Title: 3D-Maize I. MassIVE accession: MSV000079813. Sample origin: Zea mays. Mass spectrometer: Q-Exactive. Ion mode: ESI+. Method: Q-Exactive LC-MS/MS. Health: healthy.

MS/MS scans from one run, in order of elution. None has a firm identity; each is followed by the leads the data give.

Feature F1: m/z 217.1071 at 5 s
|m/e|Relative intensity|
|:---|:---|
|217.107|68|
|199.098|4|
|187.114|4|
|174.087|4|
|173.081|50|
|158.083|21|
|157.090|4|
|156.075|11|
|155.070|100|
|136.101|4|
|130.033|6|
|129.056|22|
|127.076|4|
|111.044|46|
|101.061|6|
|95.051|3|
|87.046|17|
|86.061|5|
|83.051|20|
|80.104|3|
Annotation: Best ion formula, uncertain: C9H14N4NaO+. This scan alone may not settle the call.

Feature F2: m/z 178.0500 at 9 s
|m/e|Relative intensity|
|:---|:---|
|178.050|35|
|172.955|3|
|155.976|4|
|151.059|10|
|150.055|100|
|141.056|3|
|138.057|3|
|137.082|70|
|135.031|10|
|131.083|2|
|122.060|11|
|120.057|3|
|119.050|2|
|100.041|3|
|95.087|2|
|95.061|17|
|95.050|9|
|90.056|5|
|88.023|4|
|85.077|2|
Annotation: Best ion formula, uncertain: C9H8NO3+. Estimated probability 0.89.
Structure candidates, most likely first: 5-Methoxyisatin, COc1ccc2c(c1)C(=O)C(=O)N2 as [M+H]+: 9% | 2-Hydroxy-7-methoxy-2H-1,4-benzoxazin-3(4H)-one, COc1ccc2c(c1)OC(O)C(=O)N2 as [M+H-H2O]+: 9% | not listed: 82%
Peak formulas, by exact mass: 178.050 C9H8NO3+ (precursor) | 150.055 C8H8NO2+ loss of CO | 135.031 C7H5NO2+• | 122.060 C7H8NO+ loss of C2O2 | 95.050 C6H7O+ loss of C3HNO2

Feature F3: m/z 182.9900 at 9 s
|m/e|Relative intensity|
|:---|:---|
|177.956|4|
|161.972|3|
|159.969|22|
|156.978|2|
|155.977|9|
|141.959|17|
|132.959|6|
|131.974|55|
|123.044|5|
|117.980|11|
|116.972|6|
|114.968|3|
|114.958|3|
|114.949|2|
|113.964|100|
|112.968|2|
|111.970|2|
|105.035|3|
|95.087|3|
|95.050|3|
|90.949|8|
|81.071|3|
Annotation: Reads as inorganic or metal-containing ion. Estimated probability 0.80.

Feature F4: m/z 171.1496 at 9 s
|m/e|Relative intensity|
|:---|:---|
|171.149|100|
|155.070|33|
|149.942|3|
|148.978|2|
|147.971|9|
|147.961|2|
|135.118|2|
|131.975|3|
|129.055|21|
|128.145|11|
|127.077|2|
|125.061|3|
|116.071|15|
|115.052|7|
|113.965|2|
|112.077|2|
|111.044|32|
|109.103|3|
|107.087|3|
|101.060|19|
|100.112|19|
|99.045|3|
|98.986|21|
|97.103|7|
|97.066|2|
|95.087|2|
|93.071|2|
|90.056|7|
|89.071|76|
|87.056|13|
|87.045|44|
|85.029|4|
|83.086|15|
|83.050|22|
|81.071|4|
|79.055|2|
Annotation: Best ion formula, uncertain: C9H19N2O+.

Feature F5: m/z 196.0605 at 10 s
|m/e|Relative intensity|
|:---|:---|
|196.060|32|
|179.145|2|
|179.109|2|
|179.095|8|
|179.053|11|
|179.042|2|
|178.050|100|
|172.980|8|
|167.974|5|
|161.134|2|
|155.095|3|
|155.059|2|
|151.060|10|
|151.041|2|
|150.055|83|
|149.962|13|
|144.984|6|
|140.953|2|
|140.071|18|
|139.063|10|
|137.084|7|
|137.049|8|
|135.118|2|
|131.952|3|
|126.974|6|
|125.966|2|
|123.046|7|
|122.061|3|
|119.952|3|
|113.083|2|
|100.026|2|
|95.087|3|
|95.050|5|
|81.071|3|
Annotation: Ion C9H10NO4+, likely [M+H]+ of C9H9NO4; structure open. Estimated probability 0.89.
Structure candidates for C9H9NO4 [M+H]+, most likely first: 2-Hydroxy-7-methoxy-2H-1,4-benzoxazin-3(4H)-one, COc1ccc2c(c1)OC(O)C(=O)N2: 37% | not listed: 63%
Peak formulas, by exact mass: 196.060 C9H10NO4+ (precursor) | 178.050 C9H8NO3+ loss of H2O | 150.055 C8H8NO2+ loss of CH2O2 | 140.071 C7H10NO2+ loss of C2O2 | 95.050 C6H7O+

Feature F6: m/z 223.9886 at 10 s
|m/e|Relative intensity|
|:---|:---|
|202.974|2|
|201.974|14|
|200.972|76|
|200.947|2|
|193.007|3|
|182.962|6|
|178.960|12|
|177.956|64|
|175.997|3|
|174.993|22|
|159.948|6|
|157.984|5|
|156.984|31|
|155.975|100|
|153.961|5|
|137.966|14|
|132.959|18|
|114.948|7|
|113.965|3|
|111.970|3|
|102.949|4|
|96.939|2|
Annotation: Reads as inorganic or metal-containing ion. Estimated probability 0.80.

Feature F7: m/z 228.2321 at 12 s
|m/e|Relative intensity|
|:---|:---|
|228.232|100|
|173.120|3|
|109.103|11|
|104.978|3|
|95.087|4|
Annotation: Best ion formula, uncertain: C14H30NO+.

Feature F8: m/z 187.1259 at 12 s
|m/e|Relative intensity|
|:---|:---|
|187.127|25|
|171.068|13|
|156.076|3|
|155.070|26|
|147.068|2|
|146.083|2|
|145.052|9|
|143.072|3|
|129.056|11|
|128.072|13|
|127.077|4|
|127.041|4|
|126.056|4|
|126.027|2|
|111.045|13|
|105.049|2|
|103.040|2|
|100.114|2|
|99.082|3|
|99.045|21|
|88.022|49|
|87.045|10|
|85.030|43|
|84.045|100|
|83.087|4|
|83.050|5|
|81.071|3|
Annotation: Best ion formula, uncertain: C9H19N2S+. This spectrum alone may not be enough to confirm it. Some main peaks are unassigned, so the spectrum may be mixed.

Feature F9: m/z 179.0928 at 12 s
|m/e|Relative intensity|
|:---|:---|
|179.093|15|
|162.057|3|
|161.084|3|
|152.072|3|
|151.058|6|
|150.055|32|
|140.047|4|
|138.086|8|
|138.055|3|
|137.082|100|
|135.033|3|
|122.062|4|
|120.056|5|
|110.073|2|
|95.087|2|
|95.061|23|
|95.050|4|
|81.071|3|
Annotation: Best ion formula, uncertain: C8H11N4O+. Estimated probability 0.71.
Peak formulas, by exact mass: 179.093 C8H11N4O+ (precursor) | 137.082 C6H9N4+ loss of C2H2O | 120.056 C6H6N3+ loss of C2H5NO | 95.061 C5H7N2+ loss of C3H4N2O | 95.050 C6H7O+ loss of C2H4N4

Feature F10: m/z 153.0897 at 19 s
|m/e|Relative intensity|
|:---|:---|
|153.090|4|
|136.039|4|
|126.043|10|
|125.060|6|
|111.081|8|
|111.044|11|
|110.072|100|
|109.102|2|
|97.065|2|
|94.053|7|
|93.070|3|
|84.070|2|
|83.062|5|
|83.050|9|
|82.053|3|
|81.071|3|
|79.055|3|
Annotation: Ion C9H13O2+, likely [M+H]+ of C9H12O2; structure open.

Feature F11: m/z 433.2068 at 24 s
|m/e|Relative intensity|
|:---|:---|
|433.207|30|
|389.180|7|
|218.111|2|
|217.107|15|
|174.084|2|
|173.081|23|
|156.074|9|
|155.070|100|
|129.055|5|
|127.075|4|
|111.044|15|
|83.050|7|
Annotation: Tentatively 1,4,7,14,17,20-hexaoxacyclohexacosane-8,13,21,26-tetrone, O=C1CCCCC(=O)OCCOCCOC(=O)CCCCC(=O)OCCOCCO1 (C20H32O10, [M+H]+). Class: Carboxylic acids and derivatives. Estimated probability 0.67.
Structure candidates for C20H32O10 [M+H]+, most likely first: 1,4,7,14,17,20-hexaoxacyclohexacosane-8,13,21,26-tetrone, O=C1CCCCC(=O)OCCOCCOC(=O)CCCCC(=O)OCCOCCO1: 67% | not listed: 33%
Peak formulas, by exact mass: 433.207 C20H33O10+ (precursor) | 389.180 C18H29O9+ loss of C2H4O | 217.107 C10H17O5+ | 173.081 C8H13O4+ | 155.070 C8H11O3+ | 129.055 C6H9O3+ | 127.075 C7H11O2+ | 111.044 C6H7O2+ | 83.050 C5H7O+

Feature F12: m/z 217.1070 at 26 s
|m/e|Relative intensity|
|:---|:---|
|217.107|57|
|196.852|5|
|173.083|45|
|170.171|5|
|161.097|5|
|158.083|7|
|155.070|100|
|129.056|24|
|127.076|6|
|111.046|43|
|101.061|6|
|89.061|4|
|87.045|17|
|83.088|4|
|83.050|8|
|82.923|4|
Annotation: Best ion formula, uncertain: C9H14N4NaO+. This scan alone may not settle the call.

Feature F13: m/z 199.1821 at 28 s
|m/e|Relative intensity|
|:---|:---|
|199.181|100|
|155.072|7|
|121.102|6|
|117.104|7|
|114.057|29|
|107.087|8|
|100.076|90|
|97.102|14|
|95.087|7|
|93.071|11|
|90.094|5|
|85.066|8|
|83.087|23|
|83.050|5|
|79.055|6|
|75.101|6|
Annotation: Best ion formula, uncertain: C11H23N2O+. Estimated probability 0.64.
Peak formulas, by exact mass: 199.181 C11H23N2O+ (precursor) | 121.102 C9H13+ loss of C2H10N2O | 100.076 C5H10NO+ loss of C6H13N | 95.087 C7H11+ | 85.066 C5H9O+ | 83.050 C5H7O+ | 79.055 C6H7+

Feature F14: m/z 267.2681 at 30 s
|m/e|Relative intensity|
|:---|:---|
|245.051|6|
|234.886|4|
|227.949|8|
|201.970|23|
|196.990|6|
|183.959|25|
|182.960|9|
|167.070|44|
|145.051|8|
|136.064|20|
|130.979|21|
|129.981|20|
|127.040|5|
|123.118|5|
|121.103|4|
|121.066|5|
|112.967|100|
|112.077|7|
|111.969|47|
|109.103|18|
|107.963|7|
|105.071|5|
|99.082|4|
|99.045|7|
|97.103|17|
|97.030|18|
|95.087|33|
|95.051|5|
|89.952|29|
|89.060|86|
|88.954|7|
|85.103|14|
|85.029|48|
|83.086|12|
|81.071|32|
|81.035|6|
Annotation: Ion formula C18H35O+; adduct and structure open. This scan alone may not settle the call. Some main peaks are unassigned, so the spectrum may be mixed.

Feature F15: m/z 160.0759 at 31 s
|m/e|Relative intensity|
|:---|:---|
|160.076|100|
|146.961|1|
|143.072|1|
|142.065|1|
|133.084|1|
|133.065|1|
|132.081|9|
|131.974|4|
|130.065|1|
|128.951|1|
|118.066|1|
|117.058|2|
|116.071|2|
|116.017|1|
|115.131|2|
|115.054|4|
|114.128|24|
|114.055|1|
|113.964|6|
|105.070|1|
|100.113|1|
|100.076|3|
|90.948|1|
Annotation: Best ion formula, uncertain: C10H10NO+.

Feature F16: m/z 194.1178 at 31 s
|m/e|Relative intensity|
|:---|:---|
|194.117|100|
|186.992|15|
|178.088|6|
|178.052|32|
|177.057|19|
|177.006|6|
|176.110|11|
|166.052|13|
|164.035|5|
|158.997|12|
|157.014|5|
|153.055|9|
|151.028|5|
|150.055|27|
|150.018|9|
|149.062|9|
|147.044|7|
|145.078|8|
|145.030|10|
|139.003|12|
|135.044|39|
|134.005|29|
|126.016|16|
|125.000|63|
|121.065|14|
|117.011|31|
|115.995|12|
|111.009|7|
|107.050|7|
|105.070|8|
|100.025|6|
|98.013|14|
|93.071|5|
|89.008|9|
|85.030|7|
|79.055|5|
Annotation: Ion formula C11H16NO2+; adduct and structure open. This scan alone may not settle the call. Some main peaks are unassigned, so the spectrum may be mixed.
